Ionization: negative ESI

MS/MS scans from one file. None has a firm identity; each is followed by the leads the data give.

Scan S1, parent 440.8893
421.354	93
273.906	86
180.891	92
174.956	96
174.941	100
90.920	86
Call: Likely inorganic or metal-containing ion. (p = 0.65)

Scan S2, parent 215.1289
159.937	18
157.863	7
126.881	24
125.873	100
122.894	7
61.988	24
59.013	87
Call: The ion is C11H19O4-. Much of the strong signal is not assigned to this ion.

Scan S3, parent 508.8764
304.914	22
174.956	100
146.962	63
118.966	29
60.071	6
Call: Likely inorganic or metal-containing ion. (p = 0.80)

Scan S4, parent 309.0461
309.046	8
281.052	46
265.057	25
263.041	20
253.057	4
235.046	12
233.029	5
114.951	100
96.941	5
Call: Neutral losses: CO to 281.052, CH2O2 to 263.041, C2H2O3 to 235.046. Formula: undetermined. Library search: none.

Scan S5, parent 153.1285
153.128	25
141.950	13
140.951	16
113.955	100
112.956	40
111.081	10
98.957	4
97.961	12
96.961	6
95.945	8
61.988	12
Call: Best ion formula, uncertain: C10H17O-. Much of the strong signal is not assigned to this ion.

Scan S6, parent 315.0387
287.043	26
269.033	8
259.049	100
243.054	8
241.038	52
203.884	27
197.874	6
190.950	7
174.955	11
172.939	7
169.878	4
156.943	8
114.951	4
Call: Neutral losses: CO to 287.043, C2H2O3 to 241.038. Tentative formulas, best first: C12H12ClN2O6- (score 0.26, explains 47%); C11H12N2O7P- (score 0.18, explains 55%); C9H15O10S- (score 0.10, explains 47%). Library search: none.

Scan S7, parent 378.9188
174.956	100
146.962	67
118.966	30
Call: Likely inorganic or metal-containing ion. (p = 0.80)

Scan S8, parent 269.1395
195.139	14	C12H19O2- loss of C2H2O3
181.160	8	C12H21O- loss of C2O4
72.993	100	C2HO3- loss of C12H20O2
Call: Tentatively O=C(O)C(O)C(C(=O)O)C12CCCCC1CCCC2 (C14H22O5, [M-H]-). (p = 0.51).
Structure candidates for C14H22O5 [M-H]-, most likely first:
O=C(O)C(O)C(C(=O)O)C12CCCCC1CCCC2, p=0.51
O=C(O)C(O)C(C(=O)O)C1CCCC2CCCCC21, p=0.05
other, p=0.44

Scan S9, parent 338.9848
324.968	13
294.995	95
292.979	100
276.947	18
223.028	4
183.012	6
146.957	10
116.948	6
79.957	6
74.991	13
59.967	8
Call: Neutral losses: CO2 to 294.995, CH2O2 to 292.979. Tentative formulas, best first: C13H8ClN2O5S- (score 0.74, explains 70%); C10H11O9S2- (score 0.20, explains 70%). Under C13H8ClN2O5S-: fragments: 324.968 C12H6ClN2O5S-, 294.995 C12H8ClN2O3S-, 292.979 C12H6ClN2O3S-, 223.028 C10H8ClN2O2-, 74.991 C2H3OS-. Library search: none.

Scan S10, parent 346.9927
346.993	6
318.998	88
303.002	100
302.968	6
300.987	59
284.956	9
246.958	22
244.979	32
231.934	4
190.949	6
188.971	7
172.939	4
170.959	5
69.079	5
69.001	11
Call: Likely inorganic or metal-containing ion. (p = 0.80)

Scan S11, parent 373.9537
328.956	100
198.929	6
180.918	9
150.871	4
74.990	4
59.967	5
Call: Likely inorganic or metal-containing ion. (p = 0.80)

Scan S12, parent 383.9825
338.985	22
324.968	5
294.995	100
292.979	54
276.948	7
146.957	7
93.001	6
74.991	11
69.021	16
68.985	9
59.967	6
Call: Tentative formulas, best first: C9H12N3O8P2S- (score 0.28, explains 65%). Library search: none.

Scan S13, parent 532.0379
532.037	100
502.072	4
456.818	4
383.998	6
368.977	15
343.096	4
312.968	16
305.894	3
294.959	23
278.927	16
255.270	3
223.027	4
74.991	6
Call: Likely inorganic or metal-containing ion. (p = 0.65)

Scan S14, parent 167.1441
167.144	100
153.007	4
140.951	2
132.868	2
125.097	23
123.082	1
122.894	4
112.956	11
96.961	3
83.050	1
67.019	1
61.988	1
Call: Ion C11H19O-, likely [M-H]- of C11H20O; structure open.

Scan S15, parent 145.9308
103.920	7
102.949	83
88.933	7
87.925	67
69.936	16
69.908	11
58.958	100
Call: Likely inorganic or metal-containing ion. (p = 0.80)

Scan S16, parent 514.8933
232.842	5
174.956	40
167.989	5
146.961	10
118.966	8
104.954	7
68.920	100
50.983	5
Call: Likely inorganic or metal-containing ion. (p = 0.65)

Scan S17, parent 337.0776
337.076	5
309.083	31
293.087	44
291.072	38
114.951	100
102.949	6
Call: Neutral losses: CO to 309.083, CO2 to 293.087, CH2O2 to 291.072. Formula: undetermined. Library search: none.

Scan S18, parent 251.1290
222.885	30
207.139	100	C13H19O2- loss of CO2
83.050	12	C5H7O- loss of C9H12O3
59.013	26	C2H3O2- loss of C12H16O2
51.030	13
Call: Ion C14H19O4-, likely [M-H]- of C14H20O4; structure open. (p = 0.90)

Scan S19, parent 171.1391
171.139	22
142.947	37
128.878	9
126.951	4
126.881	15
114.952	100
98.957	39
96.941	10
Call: Best ion formula, uncertain: C10H19O2-. Much of the strong signal is not assigned to this ion.
